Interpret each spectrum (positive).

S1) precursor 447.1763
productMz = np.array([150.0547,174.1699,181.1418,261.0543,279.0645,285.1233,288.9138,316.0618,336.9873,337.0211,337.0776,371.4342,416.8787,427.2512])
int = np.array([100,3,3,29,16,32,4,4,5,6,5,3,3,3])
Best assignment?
Neutral losses: C6H10O5 to 285.1233. Small ions: 150.0547 C8H8NO2+. It comes off at 3.4 min.

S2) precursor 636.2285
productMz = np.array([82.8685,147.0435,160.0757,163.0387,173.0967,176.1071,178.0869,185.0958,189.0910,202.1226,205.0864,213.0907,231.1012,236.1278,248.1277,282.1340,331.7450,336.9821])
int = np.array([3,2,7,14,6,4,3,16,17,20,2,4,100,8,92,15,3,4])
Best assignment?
Candidate ion formulas, none certain: C30H38NO14+ (score 0.77, explains 88%). If C30H38NO14+: peaks explained: 282.1340 C14H20NO5+, 248.1277 C14H18NO3+, 236.1278 C13H18NO3+, 231.1012 C14H15O3+, 202.1226 C13H16NO+, 189.0910 C12H13O2+, 185.0958 C13H13O+, 173.0967 C12H13O+, 163.0387 C9H7O3+, 160.0757 C10H10NO+. It comes off at 3.7 min.

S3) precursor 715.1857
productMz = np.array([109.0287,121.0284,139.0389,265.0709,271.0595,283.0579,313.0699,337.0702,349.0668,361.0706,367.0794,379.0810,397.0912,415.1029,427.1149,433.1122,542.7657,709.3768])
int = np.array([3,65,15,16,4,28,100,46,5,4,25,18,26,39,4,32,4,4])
ion = ["","C7H5O2+","C7H7O3+","C13H13O6+","","","","C19H13O6+","","","","C21H15O7+","C21H17O8+","C21H19O9+","","C21H21O10+","",""]
What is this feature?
C34H35O17+; most likely C34H34O17 as [M+H]+. No structure assigned. It comes off at 4.4 min.
Chance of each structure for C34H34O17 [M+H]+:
  O=C(OCC1OC(OC2C(c3c(O)cc4oc(-c5ccc(O)cc5)cc(=O)c4c3O)OC(CO)C(O)C2O)C(O)C(O)C1O)c1ccc(O)cc1 (in silico) (0.15)
  O=C(OCC1OC(Oc2cc3oc(-c4ccc(O)cc4)cc(=O)c3c(O)c2C2OC(CO)C(O)C(O)C2O)C(O)C(O)C1O)c1ccc(O)cc1 (in silico) (0.06)
  none of these (0.79)

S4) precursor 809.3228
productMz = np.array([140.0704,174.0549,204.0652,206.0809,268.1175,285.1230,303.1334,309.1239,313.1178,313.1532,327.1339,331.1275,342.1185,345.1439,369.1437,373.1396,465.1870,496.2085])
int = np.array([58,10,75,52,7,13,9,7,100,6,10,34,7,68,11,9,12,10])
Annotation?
Tentative composition C39H53O18+. This ion alone may not settle the call. Some main peaks are unassigned, so the spectrum may be mixed. It comes off at 4.4 min.

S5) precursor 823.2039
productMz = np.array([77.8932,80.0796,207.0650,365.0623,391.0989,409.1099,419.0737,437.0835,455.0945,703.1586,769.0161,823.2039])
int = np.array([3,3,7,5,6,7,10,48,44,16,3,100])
ion = ["","","C11H11O4+","","","C17H22NaO10+","C21H16NaO8+","C21H18NaO9+","C21H20NaO10+","","","C38H40NaO19+ precursor"]
Identity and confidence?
Tentative composition C38H40NaO19+. Likely class: Flavonoids. It comes off at 4.5 min.
Chance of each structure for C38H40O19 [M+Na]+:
  6'''-O-Sinapoylsaponarin, COc1cc(C=CC(=O)OCC2OC(Oc3cc4oc(-c5ccc(O)cc5)cc(=O)c4c(O)c3C3OC(CO)C(O)C(O)C3O)C(O)C(O)C2O)cc(OC)c1O (0.12)
  2''-O-(6-sinapoylglucosyl)isovitexin, COc1cc(C=CC(=O)OCC2OC(OC3C(c4c(O)cc5oc(-c6ccc(O)cc6)cc(=O)c5c4O)OC(CO)C(O)C3O)C(O)C(O)C2O)cc(OC)c1O (0.07)
  none of these (0.81)

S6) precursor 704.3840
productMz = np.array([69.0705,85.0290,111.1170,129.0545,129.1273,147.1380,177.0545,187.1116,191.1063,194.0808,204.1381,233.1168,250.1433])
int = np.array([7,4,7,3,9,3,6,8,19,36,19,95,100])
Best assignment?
Candidate ion formulas, none certain: C34H58NO14+ (score 0.65, explains 88%). Top candidate: [M+NH4]+ of C34H54O14. If C34H58NO14+: assigned ions: 250.1433 C14H20NO3+, 233.1168 C14H17O3+, 204.1381 C13H18NO+, 194.0808 C10H12NO3+, 191.1063 C12H15O2+, 187.1116 C13H15O+, 177.0545 C10H9O3+, 129.1273 C8H17O+, 111.1170 C8H15+, 69.0705 C5H9+. It comes off at 4.5 min.

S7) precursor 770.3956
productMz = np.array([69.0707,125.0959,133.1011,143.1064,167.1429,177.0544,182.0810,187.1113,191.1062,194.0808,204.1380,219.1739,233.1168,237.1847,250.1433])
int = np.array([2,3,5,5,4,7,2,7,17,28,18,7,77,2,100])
ion = ["","","C10H13+","C8H15O2+","C11H19O+","C10H9O3+","","C13H15O+","C12H15O2+","C10H12NO3+","C13H18NO+","C15H23O+","C14H17O3+","","C14H20NO3+"]
Annotation?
Tentative composition C39H56N5O11+. This ion alone may not settle the call. It comes off at 4.5 min.

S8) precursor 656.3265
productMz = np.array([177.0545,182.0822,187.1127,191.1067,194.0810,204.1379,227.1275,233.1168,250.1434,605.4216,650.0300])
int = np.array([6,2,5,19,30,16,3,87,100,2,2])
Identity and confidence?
Candidate ion formulas, none certain: C32H50NO13+ (score 0.72, explains 83%). Top candidate: [M+NH4]+ of C32H46O13. If C32H50NO13+: peaks explained: 250.1434 C14H20NO3+, 233.1168 C14H17O3+, 204.1379 C13H18NO+, 194.0810 C10H12NO3+, 191.1067 C12H15O2+, 187.1127 C13H15O+, 177.0545 C10H9O3+. It comes off at 4.5 min.

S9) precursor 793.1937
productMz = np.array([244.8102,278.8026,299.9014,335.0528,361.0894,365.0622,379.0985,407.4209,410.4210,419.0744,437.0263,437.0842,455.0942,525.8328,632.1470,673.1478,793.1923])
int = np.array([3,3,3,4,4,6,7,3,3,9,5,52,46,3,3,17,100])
ion = ["","","","C17H12NaO6+","C16H18NaO8+","","","","","C21H16NaO8+","","C21H18NaO9+","C21H20NaO10+","","","","C37H38NaO18+ precursor"]
What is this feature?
Tentatively 6'''-Feruloylsaponarin, COc1cc(C=CC(=O)OCC2OC(Oc3cc4oc(-c5ccc(O)cc5)cc(=O)c4c(O)c3C3OC(CO)C(O)C(O)C3O)C(O)C(O)C2O)ccc1O or a related isomer (C37H38O18, [M+Na]+). It comes off at 4.6 min.
Chance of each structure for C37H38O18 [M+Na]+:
  6'''-Feruloylsaponarin, COc1cc(C=CC(=O)OCC2OC(Oc3cc4oc(-c5ccc(O)cc5)cc(=O)c4c(O)c3C3OC(CO)C(O)C(O)C3O)C(O)C(O)C2O)ccc1O (0.18)
  2''-O-(6-feruloylglucosyl)isovitexin, COc1cc(C=CC(=O)OCC2OC(OC3C(c4c(O)cc5oc(-c6ccc(O)cc6)cc(=O)c5c4O)OC(CO)C(O)C3O)C(O)C(O)C2O)ccc1O (0.13)
  isovitexin 7-O-[isoferuloyl]-glucoside, COc1ccc(C=CC(=O)OCC2OC(Oc3cc4oc(-c5ccc(O)cc5)cc(=O)c4c(O)c3C3OC(CO)C(O)C(O)C3O)C(O)C(O)C2O)cc1O (0.04)
  none of these (0.65)

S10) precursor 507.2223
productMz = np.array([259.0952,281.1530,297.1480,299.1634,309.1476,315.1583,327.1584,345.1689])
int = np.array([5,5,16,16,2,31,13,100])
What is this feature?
C26H35O10+; most likely C26H34O10 as [M+H]+. No structure assigned. It comes off at 4.8 min.

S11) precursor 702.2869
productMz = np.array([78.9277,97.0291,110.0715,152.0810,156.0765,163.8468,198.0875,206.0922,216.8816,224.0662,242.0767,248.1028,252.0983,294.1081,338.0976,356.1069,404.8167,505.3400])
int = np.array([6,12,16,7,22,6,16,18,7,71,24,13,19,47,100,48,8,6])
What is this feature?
Tentative composition C32H46NO16+. What was isolated is the M+2 isotope of that ion. It comes off at 4.9 min.

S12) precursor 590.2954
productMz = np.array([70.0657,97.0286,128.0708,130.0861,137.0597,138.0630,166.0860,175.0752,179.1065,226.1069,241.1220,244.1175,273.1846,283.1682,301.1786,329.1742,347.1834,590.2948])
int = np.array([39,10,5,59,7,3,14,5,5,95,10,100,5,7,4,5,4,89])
ion = ["C4H8N+","C5H5O2+","C6H10NO2+","C6H12NO2+","C8H9O2+","","C9H12NO2+","C11H11O2+","C11H15O2+","C11H16NO4+","C16H17O2+","C11H18NO5+","C18H25O2+","","","C20H25O4+","","C31H44NO10+ precursor"]
What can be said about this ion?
Tentative composition C31H44NO10+. It comes off at 5.0 min.

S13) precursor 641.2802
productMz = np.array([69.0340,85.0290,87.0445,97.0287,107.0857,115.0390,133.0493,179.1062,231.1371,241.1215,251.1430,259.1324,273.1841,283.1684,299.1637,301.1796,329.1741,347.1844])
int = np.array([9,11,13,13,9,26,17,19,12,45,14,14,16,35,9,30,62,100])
ion = ["C4H5O+","C4H5O2+","C4H7O2+","C5H5O2+","C8H11+","C5H7O3+","C5H9O4+","C11H15O2+","","","C18H19O+","C16H19O3+","","","C19H23O3+","C19H25O3+","C20H25O4+",""]
Identity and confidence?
Tentative composition C31H45O14+. It comes off at 5.1 min.

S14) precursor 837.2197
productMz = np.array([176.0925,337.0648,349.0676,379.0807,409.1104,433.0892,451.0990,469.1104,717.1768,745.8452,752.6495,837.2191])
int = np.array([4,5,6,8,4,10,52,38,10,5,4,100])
ion = ["","","C18H14NaO6+","C21H15O7+","C17H22NaO10+","C22H18NaO8+","","C22H22NaO10+","","","","C39H42NaO19+ precursor"]
Which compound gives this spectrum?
C39H42NaO19+; most likely C39H42O19 as [M+Na]+. No structure assigned. Likely class: Flavonoids. It comes off at 5.1 min.
Chance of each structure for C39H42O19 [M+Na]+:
  Spinosin 6'''-(E)-sinapoyl ester, COc1cc(C=CC(=O)OCC2OC(OC3C(c4c(OC)cc5oc(-c6ccc(O)cc6)cc(=O)c5c4O)OC(CO)C(O)C3O)C(O)C(O)C2O)cc(OC)c1O (0.13)
  none of these (0.87)

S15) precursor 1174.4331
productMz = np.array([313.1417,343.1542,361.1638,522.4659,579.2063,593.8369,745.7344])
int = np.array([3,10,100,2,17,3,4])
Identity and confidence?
Tentative composition C56H72NO26+. This ion alone may not settle the call. It comes off at 5.2 min.

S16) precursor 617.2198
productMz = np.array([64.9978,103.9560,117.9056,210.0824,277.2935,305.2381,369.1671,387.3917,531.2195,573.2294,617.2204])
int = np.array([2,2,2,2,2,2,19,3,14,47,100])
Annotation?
C29H38NaO13+; most likely C29H38O13 as [M+Na]+. No structure assigned. It comes off at 5.4 min.

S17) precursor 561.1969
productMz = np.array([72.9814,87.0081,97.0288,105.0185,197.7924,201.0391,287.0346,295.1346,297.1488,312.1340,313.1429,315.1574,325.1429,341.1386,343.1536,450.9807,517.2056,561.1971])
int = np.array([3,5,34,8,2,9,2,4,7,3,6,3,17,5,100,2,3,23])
ion = ["","C3H3O3+","C5H5O2+","C3H5O4+","","C8H9O6+","","","C19H21O3+","","C19H21O4+","","C20H21O4+","C20H21O5+","C20H23O5+","","","C28H33O12+ precursor"]
What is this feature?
Tentative composition C28H33O12+. A better scan would help confirm this. It comes off at 5.6 min.

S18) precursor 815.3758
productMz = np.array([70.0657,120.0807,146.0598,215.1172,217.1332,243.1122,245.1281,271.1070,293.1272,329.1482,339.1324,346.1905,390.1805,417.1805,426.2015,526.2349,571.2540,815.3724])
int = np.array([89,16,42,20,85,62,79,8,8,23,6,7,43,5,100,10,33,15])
ion = ["C4H8N+","C8H10N+","C9H8NO+","C13H15N2O+","C13H17N2O+","C14H15N2O2+","C14H17N2O2+","","","","","","","C25H25N2O4+","","C31H32N3O5+","","C46H51N6O8+ precursor"]
What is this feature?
Tentative composition C46H51N6O8+. It comes off at 5.6 min.

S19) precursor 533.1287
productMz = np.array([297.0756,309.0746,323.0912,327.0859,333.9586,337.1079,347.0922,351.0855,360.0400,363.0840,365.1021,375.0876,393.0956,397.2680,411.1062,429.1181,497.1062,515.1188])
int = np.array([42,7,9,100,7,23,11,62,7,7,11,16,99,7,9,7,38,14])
ion = ["C17H13O5+","","C19H15O5+","C18H15O6+","","C20H17O5+","C21H15O5+","","","","C21H17O6+","C22H15O6+","","","","C22H21O9+","","C25H23O12+ (loss of H2O)"]
What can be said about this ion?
Tentatively COc1ccc(-c2cc(=O)c3c(O)c(C4OC(COC(=O)CC(=O)O)C(O)C(O)C4O)c(O)cc3o2)cc1 or a related isomer (C25H24O13, [M+H]+). It comes off at 5.6 min.
Chance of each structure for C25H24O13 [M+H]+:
  COc1ccc(-c2cc(=O)c3c(O)c(C4OC(COC(=O)CC(=O)O)C(O)C(O)C4O)c(O)cc3o2)cc1 (0.35)
  none of these (0.65)

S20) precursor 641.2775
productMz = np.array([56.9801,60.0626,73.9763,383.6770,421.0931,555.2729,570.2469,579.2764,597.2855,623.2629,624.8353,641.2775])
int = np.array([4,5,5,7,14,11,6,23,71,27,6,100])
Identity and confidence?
Tentative composition C29H46NaO14+. This ion alone may not settle the call. It comes off at 5.8 min.

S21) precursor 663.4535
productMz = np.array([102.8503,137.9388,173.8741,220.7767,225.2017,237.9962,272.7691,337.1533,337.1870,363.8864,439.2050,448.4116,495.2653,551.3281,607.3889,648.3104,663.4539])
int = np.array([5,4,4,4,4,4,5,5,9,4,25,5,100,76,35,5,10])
ion = ["","","","","","","","","","","","","C30H40O4P+","C34H48O4P+","","","C42H64O4P+ precursor"]
Which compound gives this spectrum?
Likely Tris(2,4-di-tert-butylphenyl)phosphate, CC(C)(C)c1ccc(OP(=O)(Oc2ccc(C(C)(C)C)cc2C(C)(C)C)Oc2ccc(C(C)(C)C)cc2C(C)(C)C)c(C(C)(C)C)c1 (C42H63O4P, [M+H]+). It comes off at 7.4 min.
Chance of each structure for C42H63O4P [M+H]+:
  Tris(2,4-di-tert-butylphenyl)phosphate, CC(C)(C)c1ccc(OP(=O)(Oc2ccc(C(C)(C)C)cc2C(C)(C)C)Oc2ccc(C(C)(C)C)cc2C(C)(C)C)c(C(C)(C)C)c1 (0.78)
  tris(3,5-ditert-butylphenyl) phosphate, CC(C)(C)c1cc(OP(=O)(Oc2cc(C(C)(C)C)cc(C(C)(C)C)c2)Oc2cc(C(C)(C)C)cc(C(C)(C)C)c2)cc(C(C)(C)C)c1 (0.04)
  none of these (0.18)

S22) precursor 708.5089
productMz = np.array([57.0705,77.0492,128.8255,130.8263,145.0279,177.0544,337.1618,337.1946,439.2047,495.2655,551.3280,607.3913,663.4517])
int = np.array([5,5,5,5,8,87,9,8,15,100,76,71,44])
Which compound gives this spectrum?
Neutral losses: C2H7N to 663.4517. Candidate ion formulas, none certain: C46H66N3O3+ (score 0.40, explains 72%). It comes off at 7.5 min.

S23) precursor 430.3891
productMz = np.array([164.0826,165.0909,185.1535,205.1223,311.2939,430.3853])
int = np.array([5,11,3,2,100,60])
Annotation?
Candidate ion formulas, none certain: C25H52NO4+ (score 0.84, explains 83%). If C25H52NO4+: main product ions: 311.2939 C20H39O2+, 165.0909 C10H13O2+. It comes off at 7.6 min.

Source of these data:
Organism: Thunbergia battiscombei
Acquired on: Orbitrap Fusion
Setting: botanical garden, adult live plants
Material: stem
Project: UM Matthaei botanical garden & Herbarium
Tags: Plant peptides
Repository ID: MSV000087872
